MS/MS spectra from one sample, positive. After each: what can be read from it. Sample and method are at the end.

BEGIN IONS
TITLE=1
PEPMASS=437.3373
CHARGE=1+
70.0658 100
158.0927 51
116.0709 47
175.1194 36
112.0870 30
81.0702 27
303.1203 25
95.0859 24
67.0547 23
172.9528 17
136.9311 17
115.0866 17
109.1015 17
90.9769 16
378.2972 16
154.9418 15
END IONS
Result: By mass alone: 158.0927 C6H12N3O2+, 116.0709 C5H10NO2+, 115.0866 C5H11N2O+, 112.0870 C5H10N3+, 109.1015 C8H13+, 95.0859 C7H11+, 81.0702 C6H9+, 70.0658 C4H8N+, 67.0547 C5H7+. Possible markers: 70.0658 (proline immonium). No formula scored well. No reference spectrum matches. The spectrum may be mixed. Retention 456 s. Energy setting: 40.

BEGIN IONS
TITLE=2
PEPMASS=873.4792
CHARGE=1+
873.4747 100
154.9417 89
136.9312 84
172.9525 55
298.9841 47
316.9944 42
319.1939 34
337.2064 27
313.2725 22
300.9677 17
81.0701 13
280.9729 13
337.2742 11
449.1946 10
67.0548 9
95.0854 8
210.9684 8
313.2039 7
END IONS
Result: By mass alone: 95.0854 C7H11+, 81.0701 C6H9+, 67.0548 C5H7+. No formula scored well. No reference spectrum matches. Retention 457 s. Energy setting: 40.

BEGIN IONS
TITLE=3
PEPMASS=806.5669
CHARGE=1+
146.9817 100 C2H5NaO4P+
806.5647 74 C44H82NNaO8P+ (precursor)
86.0970 67 C5H12N+
623.5023 65
747.4921 58 C41H73NaO8P+ (C3H9N lost)
300.9637 33
81.0705 26 C6H9+
95.0858 25 C7H11+
67.0548 25 C5H7+
69.0704 15 C5H9+
71.0735 12
79.0548 9 C6H7+
83.0860 9 C6H11+
748.4963 9
93.0701 9 C7H9+
109.1012 8 C8H13+
601.5171 8 C37H70NaO4+
709.8416 7
END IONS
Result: Likely formula C44H82NO8P ([M+Na]+, ion C44H82NNaO8P+). Likely class: Glycerophospholipids. Retention 457 s. Energy setting: 40.

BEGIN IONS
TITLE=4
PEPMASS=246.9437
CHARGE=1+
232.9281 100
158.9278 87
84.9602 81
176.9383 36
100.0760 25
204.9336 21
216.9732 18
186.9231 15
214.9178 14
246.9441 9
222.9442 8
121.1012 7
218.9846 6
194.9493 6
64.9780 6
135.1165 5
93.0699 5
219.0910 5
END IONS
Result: Reads as inorganic or metal-containing ion. Retention 459 s. Energy setting: 40.

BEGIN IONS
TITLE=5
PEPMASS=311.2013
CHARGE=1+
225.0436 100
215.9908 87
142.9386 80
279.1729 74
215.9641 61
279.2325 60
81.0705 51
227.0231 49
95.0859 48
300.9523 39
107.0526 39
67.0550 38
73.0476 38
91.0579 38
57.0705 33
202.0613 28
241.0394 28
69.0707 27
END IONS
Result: By mass alone: 95.0859 C7H11+, 81.0705 C6H9+, 69.0707 C5H9+, 67.0550 C5H7+, 57.0705 C4H9+. No formula scored well. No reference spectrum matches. The spectrum may be mixed. Retention 456 s. Energy setting: 40.

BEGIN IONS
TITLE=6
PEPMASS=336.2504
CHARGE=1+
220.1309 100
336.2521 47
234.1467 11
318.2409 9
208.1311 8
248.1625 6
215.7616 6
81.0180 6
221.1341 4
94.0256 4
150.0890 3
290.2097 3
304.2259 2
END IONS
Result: Candidate ion formulas, none certain: C15H34N3O5+, score 0.27; C18H35NNaO3+, score 0.08. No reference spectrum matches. Retention 457 s. Energy setting: 40.

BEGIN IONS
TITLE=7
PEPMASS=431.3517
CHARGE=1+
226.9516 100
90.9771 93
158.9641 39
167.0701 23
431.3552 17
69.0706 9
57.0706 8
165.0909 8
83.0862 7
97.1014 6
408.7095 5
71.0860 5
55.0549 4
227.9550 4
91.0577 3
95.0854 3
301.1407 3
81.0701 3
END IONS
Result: Best ion formula, uncertain: C28H47O3+. The call may need more than this one scan. Some main peaks are unassigned, so the spectrum may be mixed. The spectrum may be mixed. Retention 456 s. Energy setting: 40.

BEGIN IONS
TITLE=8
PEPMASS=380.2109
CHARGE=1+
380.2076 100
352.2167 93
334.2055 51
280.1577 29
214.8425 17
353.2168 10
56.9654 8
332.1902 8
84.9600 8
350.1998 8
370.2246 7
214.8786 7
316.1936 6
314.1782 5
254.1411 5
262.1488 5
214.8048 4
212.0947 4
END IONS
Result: Mass differences fit CO to 352.2167, CH2O2 to 334.2055. Candidate ion formulas, none certain: C17H34NO6S+, score 0.49; C19H31N3O3P+, score 0.19. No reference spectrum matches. Retention 456 s. Energy setting: 40.

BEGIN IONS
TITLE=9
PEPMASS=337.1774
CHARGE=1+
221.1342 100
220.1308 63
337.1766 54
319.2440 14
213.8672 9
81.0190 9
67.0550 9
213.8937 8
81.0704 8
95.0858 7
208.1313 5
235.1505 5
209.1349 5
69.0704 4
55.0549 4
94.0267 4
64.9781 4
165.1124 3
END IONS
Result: Best ion formula, uncertain: C20H26NaO3+. Another ion of the same compound would help confirm this. The spectrum may be mixed. Retention 458 s. Energy setting: 40.

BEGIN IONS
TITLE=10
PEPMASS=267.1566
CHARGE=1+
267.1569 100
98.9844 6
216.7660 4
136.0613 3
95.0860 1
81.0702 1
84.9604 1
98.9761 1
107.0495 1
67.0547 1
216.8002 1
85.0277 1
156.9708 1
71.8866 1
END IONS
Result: By mass alone: 95.0860 C7H11+, 81.0702 C6H9+, 67.0547 C5H7+. No formula scored well. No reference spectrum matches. Retention 457 s. Energy setting: 40.

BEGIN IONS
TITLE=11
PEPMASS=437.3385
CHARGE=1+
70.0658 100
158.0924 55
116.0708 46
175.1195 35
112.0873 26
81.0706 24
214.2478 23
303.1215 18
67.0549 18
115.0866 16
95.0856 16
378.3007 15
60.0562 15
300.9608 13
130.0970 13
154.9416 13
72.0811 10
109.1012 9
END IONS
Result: By mass alone: 158.0924 C6H12N3O2+, 130.0970 C5H12N3O+, 116.0708 C5H10NO2+, 115.0866 C5H11N2O+, 112.0873 C5H10N3+, 109.1012 C8H13+, 95.0856 C7H11+, 81.0706 C6H9+, 72.0811 C4H10N+, 70.0658 C4H8N+, 67.0549 C5H7+. Possible markers: 70.0658 (proline immonium). No formula scored well. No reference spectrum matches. The spectrum may be mixed. Retention 458 s. Energy setting: 40.

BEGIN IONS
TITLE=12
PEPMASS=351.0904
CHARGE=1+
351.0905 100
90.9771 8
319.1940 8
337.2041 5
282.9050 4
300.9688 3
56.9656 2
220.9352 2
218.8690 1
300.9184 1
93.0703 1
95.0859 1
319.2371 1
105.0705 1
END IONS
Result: By mass alone: 105.0705 C8H9+, 95.0859 C7H11+, 93.0703 C7H9+. No formula scored well. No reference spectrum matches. Retention 456 s. Energy setting: 40.

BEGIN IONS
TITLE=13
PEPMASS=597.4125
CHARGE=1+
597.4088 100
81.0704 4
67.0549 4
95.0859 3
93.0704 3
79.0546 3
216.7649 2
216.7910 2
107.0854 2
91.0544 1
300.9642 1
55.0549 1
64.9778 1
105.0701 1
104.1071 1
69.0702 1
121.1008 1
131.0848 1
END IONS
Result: By mass alone: 121.1008 C9H13+, 107.0854 C8H11+, 105.0701 C8H9+, 104.1071 C5H14NO+, 95.0859 C7H11+, 93.0704 C7H9+, 91.0544 C7H7+, 81.0704 C6H9+, 79.0546 C6H7+, 69.0702 C5H9+, 67.0549 C5H7+, 55.0549 C4H7+. Possible markers: 104.1071 (choline), 91.0544 (benzyl or tropylium). Candidate ion formulas, none certain: C32H57N2O8+, score 0.09. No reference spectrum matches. Retention 457 s. Energy setting: 40.

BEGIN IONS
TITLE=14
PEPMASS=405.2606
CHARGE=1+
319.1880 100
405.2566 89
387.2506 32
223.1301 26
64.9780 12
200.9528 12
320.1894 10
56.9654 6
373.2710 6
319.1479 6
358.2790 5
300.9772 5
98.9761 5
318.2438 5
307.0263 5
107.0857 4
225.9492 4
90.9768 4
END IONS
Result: Mass differences fit H2O to 387.2506. Candidate ion formulas, none certain: C19H37N2O7+, score 0.60. Top candidate: [M+H]+ of C19H36N2O7. If C19H37N2O7+: assigned ions: 387.2506 C19H35N2O6+, 319.1880 C14H27N2O6+, 223.1301 C8H19N2O5+, 107.0857 C8H11+. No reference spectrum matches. Retention 458 s. Energy setting: 40.

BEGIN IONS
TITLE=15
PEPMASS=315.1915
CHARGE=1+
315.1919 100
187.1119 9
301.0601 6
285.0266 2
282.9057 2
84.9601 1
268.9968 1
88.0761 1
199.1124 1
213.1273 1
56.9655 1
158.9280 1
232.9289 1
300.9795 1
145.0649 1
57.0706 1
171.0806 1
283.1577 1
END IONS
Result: By mass alone: 88.0761 C4H10NO+, 57.0706 C4H9+. No formula scored well. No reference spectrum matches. Retention 457 s. Energy setting: 40.

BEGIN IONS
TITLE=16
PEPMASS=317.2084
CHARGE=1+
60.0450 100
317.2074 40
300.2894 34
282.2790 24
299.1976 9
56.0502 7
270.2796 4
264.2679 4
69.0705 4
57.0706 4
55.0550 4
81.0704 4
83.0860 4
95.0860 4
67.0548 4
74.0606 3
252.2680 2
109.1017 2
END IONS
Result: Ion formula C18H30NaO3+; adduct and structure open. Another ion of the same compound would help confirm this. Some main peaks are unassigned, so the spectrum may be mixed. Retention 457 s. Energy setting: 40.

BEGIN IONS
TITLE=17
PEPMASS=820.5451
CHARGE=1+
761.4718 100 C41H71NaO9P+ (C3H9N lost)
637.4828 97
146.9817 74 C2H5NaO4P+
86.0971 71 C5H12N+
820.5456 54 C44H80NNaO9P+ (precursor)
300.9582 51
81.0704 28 C6H9+
67.0548 26 C5H7+
95.0857 23 C7H11+
71.0735 20
316.1519 16
791.9584 15
91.0544 13 C7H7+
END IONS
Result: Best ion formula, uncertain: C44H80NNaO9P+. Retention 456 s. Energy setting: 40.

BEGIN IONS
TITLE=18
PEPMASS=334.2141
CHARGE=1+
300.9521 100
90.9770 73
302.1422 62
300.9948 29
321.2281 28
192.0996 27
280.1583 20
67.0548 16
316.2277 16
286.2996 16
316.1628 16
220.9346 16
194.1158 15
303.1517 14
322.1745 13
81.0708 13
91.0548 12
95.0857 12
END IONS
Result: By mass alone: 95.0857 C7H11+, 91.0548 C7H7+, 81.0708 C6H9+, 67.0548 C5H7+. No formula scored well. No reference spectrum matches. Retention 457 s. Energy setting: 40.

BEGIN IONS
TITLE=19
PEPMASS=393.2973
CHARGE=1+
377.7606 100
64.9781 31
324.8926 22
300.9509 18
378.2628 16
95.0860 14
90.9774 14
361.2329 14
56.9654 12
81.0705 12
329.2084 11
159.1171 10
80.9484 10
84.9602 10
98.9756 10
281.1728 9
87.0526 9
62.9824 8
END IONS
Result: Best ion formula, uncertain: C22H42NaO4+. The call may need more than this one scan. The spectrum may be mixed. Retention 459 s. Energy setting: 40.

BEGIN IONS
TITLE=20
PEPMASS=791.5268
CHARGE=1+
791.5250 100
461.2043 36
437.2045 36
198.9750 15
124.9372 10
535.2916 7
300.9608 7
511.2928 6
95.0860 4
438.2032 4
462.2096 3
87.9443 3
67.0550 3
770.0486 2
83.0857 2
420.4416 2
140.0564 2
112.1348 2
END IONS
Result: By mass alone: 95.0860 C7H11+, 83.0857 C6H11+, 67.0550 C5H7+. No formula scored well. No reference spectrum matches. Retention 458 s. Energy setting: 40.

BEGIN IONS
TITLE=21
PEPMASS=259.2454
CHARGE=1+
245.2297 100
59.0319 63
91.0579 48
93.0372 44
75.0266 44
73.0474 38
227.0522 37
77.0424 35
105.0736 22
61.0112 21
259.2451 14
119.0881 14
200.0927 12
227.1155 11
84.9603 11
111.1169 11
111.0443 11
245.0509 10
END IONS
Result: No formula scored well. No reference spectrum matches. The spectrum may be mixed. Retention 459 s. Energy setting: 40.

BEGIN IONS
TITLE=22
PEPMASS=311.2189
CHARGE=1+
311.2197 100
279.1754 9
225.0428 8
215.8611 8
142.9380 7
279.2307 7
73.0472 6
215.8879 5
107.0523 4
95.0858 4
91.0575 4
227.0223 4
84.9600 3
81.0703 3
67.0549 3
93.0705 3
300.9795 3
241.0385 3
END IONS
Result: Best ion formula, uncertain: C16H32NaO4+. The call may need more than this one scan. The spectrum may be mixed. Retention 456 s. Energy setting: 40.

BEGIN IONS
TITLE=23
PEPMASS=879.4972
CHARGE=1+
286.9901 100
879.4965 40 C45H77NaO13P+ (precursor)
124.9375 6
283.0186 5 C6H13NaO9P+
268.9797 5
461.2035 5
305.0010 4
142.9480 3
437.2067 3
END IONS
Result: Likely formula C45H77O13P ([M+Na]+, ion C45H77NaO13P+). Likely class: Glycerophospholipids. This scan alone may not settle the call. Retention 455 s. Energy setting: 40.

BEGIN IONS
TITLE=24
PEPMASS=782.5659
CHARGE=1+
146.9816 100 C2H5NaO4P+
782.5675 67 C42H82NNaO8P+ (precursor)
86.0969 63 C5H12N+
723.4913 55
599.4999 45 C37H68NaO4+
184.0733 29
95.0860 14 C7H11+
57.0706 12 C4H9+
69.0704 11 C5H9+
81.0704 11 C6H9+
71.0736 11
300.9641 11
67.0549 10 C5H7+
71.0862 9 C5H11+
55.0550 8 C4H7+
109.1016 8 C8H13+
83.0860 8 C6H11+
577.5195 8
END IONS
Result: Best ion formula, uncertain: C42H82NNaO8P+. Likely class: Glycerophospholipids. Retention 458 s. Energy setting: 40.

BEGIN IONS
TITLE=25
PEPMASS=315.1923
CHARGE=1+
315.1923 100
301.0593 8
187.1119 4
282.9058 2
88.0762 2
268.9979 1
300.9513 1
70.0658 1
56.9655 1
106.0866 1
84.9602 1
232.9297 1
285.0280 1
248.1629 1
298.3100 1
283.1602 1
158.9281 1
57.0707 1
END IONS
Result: By mass alone: 106.0866 C4H12NO2+, 88.0762 C4H10NO+, 70.0658 C4H8N+, 57.0707 C4H9+. Possible markers: 70.0658 (proline immonium). No formula scored well. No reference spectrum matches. Retention 456 s. Energy setting: 40.

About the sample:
Species: Triticum aestivum
Mass spectrometer: Thermo Q Exactive HF-X Orbitrap
Material: grain
Extract: 80% methanol
Method: positive polarity, C18
Strain: Zhengmai 7698
Run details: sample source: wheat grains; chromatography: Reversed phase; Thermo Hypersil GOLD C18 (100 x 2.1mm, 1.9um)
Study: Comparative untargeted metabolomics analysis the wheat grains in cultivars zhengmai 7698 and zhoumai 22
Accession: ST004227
